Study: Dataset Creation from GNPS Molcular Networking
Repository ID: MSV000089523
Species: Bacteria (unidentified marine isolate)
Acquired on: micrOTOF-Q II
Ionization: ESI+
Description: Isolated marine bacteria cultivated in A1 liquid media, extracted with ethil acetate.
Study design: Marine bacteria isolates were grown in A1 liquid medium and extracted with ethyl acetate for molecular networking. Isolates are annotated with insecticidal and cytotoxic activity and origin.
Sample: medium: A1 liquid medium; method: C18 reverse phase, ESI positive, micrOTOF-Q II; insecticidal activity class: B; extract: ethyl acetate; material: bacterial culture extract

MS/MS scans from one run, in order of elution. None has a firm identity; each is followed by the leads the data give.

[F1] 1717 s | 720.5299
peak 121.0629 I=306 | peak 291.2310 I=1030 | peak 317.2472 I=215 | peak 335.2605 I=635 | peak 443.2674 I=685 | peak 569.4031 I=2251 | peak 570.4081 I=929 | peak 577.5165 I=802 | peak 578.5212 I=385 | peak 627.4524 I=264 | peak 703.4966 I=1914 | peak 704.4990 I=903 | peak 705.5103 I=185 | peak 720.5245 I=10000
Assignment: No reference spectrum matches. Ranked ion formulas (unconfirmed): C42H75NO6P+ (score 0.11, explains 100%). Losses from the precursor: NH3 to 703.4966.

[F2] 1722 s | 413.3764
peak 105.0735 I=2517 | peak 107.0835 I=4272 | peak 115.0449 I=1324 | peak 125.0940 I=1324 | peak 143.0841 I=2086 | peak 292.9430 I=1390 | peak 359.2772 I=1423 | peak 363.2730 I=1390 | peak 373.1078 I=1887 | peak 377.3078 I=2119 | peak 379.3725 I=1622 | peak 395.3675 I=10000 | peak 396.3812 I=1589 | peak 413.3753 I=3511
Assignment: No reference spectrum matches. Ranked ion formulas (unconfirmed): C29H49O+ (score 0.56, explains 29%). If C29H49O+: assigned ions: 395.3675 C29H47+, 143.0841 C11H11+, 125.0940 C8H13O+, 107.0835 C8H11+.

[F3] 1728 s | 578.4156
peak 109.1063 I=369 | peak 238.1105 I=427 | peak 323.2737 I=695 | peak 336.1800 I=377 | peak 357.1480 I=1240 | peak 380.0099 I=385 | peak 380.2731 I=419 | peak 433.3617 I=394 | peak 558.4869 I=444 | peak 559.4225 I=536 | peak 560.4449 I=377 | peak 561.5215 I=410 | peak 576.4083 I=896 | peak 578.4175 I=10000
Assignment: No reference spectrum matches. No formula scored well.

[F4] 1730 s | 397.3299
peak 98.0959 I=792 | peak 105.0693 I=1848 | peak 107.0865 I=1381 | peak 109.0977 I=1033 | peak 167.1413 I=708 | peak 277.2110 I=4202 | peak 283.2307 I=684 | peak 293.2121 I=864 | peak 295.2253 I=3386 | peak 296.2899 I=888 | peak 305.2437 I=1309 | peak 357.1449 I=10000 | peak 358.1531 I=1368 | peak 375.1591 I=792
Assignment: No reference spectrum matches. No formula scored well. Small ions: 107.0865 C8H11+, 98.0959 C6H12N+.

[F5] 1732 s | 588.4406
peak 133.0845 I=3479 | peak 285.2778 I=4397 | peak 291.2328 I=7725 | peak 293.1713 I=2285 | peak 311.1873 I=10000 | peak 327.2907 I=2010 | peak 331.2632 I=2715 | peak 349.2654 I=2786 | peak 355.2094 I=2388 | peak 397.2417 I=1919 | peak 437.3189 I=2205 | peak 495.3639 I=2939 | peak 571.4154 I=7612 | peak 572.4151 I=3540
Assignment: Best ion formula, uncertain: C32H62NO8+. This scan alone may not settle the call.
Peak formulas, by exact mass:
m/z 572.4151 C31H58NO8+ loss of CH4
m/z 571.4154 C32H59O8+ loss of NH3
m/z 495.3639 C29H51O6+ loss of C3H11NO2
m/z 327.2907 C20H39O3+
m/z 293.1713 C17H25O4+
m/z 291.2328 C19H31O2+
m/z 285.2778 C18H37O2+

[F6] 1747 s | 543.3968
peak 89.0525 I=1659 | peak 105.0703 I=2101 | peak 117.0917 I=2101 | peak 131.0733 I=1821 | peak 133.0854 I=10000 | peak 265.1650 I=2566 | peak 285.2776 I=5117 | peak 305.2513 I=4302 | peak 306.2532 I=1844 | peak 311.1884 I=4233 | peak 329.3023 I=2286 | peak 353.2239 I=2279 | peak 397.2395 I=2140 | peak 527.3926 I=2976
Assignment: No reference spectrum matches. No formula scored well. Small ions: 117.0917 C6H13O2+.

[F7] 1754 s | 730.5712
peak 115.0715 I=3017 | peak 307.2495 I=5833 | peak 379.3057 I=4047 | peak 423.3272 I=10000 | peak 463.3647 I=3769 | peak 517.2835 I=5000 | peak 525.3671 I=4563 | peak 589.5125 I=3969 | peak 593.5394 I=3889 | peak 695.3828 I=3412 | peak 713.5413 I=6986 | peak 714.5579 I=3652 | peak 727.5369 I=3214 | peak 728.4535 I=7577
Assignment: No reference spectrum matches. No formula scored well. Losses from the precursor: NH3 to 713.5413.

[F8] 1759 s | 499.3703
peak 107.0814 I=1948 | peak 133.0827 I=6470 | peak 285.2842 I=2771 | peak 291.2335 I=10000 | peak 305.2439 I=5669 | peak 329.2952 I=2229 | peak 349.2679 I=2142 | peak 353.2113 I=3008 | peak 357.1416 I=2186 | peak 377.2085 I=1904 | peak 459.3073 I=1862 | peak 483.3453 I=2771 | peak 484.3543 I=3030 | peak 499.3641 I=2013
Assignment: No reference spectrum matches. No formula scored well.

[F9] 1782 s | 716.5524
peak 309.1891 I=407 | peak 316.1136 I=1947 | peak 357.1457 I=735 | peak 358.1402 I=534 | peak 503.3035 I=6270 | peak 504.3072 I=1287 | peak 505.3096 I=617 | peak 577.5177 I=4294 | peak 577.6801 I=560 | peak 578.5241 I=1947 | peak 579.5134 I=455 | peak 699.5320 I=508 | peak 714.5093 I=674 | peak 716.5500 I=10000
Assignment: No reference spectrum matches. Ranked ion formulas (unconfirmed): C40H79NO7P+ (score 0.14, explains 82%).

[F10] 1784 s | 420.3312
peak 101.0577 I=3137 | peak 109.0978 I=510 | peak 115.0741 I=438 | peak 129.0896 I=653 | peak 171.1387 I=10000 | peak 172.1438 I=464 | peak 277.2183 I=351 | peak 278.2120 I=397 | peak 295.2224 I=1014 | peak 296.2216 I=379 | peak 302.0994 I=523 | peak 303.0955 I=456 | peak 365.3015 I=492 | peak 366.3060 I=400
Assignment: Best ion formula, uncertain: C22H46NO6+.
Structure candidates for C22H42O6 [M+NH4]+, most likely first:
Triethylene glycol bis(2-ethylhexanoate), CCCCC(CC)C(=O)OCCOCCOCCOC(=O)C(CC)CCCC (0.30)
other (0.70)
Peak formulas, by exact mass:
m/z 171.1387 C10H19O2+
m/z 129.0896 C7H13O2+
m/z 115.0741 C6H11O2+
m/z 101.0577 C5H9O2+

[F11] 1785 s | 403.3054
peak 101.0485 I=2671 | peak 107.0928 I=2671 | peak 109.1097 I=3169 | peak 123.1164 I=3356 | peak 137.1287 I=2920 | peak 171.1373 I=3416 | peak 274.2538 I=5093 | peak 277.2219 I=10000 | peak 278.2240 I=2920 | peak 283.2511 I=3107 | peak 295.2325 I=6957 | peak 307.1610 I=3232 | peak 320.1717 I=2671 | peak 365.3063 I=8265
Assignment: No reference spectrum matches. No formula scored well.

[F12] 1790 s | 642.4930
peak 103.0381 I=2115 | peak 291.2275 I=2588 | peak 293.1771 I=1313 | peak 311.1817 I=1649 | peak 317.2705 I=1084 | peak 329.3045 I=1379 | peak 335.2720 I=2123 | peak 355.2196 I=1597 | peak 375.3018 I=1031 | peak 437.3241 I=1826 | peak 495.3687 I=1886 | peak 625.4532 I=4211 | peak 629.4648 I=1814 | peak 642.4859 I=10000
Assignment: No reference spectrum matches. No formula scored well. Small ions: 103.0381 C4H7O3+.

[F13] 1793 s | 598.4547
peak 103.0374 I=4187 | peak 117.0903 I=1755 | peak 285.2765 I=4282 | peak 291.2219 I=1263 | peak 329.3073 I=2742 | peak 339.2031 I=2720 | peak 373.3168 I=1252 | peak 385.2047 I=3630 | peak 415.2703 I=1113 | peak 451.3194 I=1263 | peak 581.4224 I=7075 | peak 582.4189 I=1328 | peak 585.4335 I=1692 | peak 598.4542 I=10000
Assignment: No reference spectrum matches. No formula scored well. Losses from the precursor: NH3 to 581.4224. Small ions: 103.0374 C4H7O3+.

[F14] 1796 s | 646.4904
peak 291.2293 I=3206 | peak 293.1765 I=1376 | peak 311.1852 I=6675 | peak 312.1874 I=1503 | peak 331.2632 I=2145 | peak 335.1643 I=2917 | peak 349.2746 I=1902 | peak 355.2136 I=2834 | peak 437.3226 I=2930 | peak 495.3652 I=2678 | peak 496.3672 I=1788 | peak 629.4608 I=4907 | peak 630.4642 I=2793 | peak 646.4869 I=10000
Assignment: Best ion formula, uncertain: C35H68NO9+.
Peak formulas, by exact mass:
m/z 646.4869 C35H68NO9+ (precursor)
m/z 629.4608 C35H65O9+ loss of NH3
m/z 331.2632 C22H35O2+
m/z 311.1852 C17H27O5+
m/z 291.2293 C19H31O2+

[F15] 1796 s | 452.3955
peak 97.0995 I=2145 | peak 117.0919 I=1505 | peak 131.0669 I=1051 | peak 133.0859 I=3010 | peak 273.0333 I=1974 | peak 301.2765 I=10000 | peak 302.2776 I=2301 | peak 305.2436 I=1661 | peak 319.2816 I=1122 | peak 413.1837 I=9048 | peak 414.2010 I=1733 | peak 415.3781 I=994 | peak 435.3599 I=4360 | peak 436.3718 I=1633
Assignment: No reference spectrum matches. No formula scored well. Small ions: 117.0919 C6H13O2+, 97.0995 C7H13+.

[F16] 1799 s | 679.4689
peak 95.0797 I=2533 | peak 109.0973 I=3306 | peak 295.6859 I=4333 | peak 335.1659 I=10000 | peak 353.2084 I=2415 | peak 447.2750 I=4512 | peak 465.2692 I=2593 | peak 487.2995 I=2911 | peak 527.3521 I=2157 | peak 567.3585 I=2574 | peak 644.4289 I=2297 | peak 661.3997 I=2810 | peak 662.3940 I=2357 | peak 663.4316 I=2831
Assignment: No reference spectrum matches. No formula scored well. Losses from the precursor: H2O + NH3 to 644.4289.

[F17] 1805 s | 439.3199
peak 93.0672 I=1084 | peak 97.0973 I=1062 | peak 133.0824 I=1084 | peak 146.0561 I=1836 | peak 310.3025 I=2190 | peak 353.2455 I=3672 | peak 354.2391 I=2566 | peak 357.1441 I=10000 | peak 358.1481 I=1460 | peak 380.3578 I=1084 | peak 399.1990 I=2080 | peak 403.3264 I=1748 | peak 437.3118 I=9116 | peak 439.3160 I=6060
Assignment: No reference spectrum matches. No formula scored well.

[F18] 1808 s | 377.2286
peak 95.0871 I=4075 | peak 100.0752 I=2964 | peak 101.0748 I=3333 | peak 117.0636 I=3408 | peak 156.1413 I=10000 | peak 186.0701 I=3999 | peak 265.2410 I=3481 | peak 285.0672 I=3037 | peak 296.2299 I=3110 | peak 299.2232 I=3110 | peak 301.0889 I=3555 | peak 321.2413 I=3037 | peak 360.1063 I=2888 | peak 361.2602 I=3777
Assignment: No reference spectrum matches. No formula scored well. Small ions: 117.0636 C4H9N2O2+.

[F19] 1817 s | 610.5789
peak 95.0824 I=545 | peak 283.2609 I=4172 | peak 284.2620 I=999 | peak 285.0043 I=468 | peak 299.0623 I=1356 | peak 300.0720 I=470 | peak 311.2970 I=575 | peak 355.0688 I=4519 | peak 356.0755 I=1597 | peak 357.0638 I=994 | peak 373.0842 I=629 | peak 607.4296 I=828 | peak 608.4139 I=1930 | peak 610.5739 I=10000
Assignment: Best ion formula, uncertain: C38H76NO4+.

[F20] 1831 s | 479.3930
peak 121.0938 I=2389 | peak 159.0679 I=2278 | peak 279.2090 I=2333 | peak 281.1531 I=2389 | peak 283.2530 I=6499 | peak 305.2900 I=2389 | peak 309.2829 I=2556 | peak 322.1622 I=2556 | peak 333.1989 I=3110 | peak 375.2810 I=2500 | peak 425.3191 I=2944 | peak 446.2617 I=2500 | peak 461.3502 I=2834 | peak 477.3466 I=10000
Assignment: Best ion formula, uncertain: C26H55O7+. Another ion of the same compound would help confirm this. Some main peaks are unassigned, so the spectrum may be mixed.

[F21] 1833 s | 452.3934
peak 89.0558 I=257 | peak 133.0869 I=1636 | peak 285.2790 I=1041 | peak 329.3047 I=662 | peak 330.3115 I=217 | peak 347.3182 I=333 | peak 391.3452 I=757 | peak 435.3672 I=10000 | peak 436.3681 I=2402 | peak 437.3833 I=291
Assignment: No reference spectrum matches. Ranked ion formulas (unconfirmed): C28H54NOS+ (score 0.08, explains 62%). Losses from the precursor: NH3 to 435.3672.

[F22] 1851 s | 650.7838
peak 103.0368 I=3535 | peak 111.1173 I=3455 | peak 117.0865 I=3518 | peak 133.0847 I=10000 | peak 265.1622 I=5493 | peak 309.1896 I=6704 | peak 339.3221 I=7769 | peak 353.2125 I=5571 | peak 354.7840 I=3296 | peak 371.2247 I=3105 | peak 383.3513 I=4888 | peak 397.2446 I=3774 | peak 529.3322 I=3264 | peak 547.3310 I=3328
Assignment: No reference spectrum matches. No formula scored well. Small ions: 111.1173 C8H15+, 103.0368 C4H7O3+.

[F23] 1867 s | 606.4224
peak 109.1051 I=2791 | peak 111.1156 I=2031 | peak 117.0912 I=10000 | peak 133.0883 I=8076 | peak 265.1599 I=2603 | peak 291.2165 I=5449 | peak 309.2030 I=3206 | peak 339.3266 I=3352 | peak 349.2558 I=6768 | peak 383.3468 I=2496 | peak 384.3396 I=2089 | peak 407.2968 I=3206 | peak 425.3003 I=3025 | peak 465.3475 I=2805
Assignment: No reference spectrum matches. No formula scored well. Small ions: 111.1156 C8H15+.

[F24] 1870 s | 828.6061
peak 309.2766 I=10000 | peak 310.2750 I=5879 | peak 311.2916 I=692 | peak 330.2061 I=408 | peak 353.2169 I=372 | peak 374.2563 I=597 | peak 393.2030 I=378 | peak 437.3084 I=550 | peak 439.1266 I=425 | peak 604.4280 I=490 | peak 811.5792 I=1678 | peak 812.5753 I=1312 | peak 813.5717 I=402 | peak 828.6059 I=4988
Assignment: Best ion formula, uncertain: C42H86NO14+. This scan alone may not settle the call.
Peak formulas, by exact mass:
m/z 828.6059 C42H86NO14+ (precursor)
m/z 812.5753 C41H82NO14+ loss of CH4
m/z 811.5792 C42H83O14+ loss of NH3
m/z 437.3084 C22H45O8+
m/z 330.2061 C20H28NO3+
m/z 311.2916 C20H39O2+
m/z 310.2750 C19H36NO2+
m/z 309.2766 C20H37O2+

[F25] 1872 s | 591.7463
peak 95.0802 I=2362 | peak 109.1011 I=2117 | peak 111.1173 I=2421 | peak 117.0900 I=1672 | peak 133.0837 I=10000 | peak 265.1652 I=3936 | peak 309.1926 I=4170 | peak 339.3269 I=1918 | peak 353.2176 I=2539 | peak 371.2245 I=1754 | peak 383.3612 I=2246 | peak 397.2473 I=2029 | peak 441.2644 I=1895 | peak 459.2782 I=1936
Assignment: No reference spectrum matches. No formula scored well. Small ions: 111.1173 C8H15+, 109.1011 C8H13+.

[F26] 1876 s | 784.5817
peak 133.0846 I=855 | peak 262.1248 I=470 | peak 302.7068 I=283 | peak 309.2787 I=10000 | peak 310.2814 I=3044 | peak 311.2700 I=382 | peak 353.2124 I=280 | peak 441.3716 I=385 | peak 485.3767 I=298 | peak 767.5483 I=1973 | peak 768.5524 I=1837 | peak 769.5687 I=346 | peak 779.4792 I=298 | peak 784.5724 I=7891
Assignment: Ion C40H82NO13+, likely [M+NH4]+ of C40H78O13; structure open.
Structure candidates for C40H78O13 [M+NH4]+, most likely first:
CCCCCCCCC=CCCCCCCCC(=O)OCCOCCOCCOCCOCCOCCOCCOCCOCCOCCOCCO (in silico) (0.20)
other (0.80)
Peak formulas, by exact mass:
m/z 784.5724 C40H82NO13+ (precursor)
m/z 767.5483 C40H79O13+ loss of NH3
m/z 309.2787 C20H37O2+
m/z 262.1248 C11H20NO6+
m/z 133.0846 C6H13O3+

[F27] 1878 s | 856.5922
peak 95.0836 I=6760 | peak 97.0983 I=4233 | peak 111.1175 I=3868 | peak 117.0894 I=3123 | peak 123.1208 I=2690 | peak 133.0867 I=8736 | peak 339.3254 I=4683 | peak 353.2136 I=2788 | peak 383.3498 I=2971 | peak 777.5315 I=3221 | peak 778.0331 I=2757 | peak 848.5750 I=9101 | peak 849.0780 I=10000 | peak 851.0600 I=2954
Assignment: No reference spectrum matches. No formula scored well. Small ions: 111.1175 C8H15+.

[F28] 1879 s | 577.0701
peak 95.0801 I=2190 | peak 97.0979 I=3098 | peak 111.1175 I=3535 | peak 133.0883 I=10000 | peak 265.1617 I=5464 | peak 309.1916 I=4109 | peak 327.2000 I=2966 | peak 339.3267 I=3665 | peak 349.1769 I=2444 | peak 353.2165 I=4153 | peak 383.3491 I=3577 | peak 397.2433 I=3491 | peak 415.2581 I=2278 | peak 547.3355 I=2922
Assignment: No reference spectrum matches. No formula scored well. Small ions: 111.1175 C8H15+.

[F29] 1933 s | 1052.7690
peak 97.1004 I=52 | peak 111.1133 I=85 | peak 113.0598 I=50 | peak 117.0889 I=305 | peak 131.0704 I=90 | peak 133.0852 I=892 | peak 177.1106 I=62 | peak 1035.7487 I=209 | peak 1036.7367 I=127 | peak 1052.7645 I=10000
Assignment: Ion C52H110NO19+, likely [M+NH4]+ of C52H106O19; structure open.
Structure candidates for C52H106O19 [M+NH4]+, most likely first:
CCCCCCCCCCCCCCCCOCCOCCOCCOCCOCCOCCOCCOCCOCCOCCOCCOCCOCCOCCOCCOCCOCCOCCO (0.46)
other (0.54)
Peak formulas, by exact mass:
m/z 1052.7645 C52H110NO19+ (precursor)
m/z 1036.7367 C51H106NO19+ loss of CH4
m/z 177.1106 C8H17O4+
m/z 133.0852 C6H13O3+
m/z 131.0704 C6H11O3+
m/z 117.0889 C6H13O2+
m/z 113.0598 C6H9O2+
m/z 97.1004 C7H13+
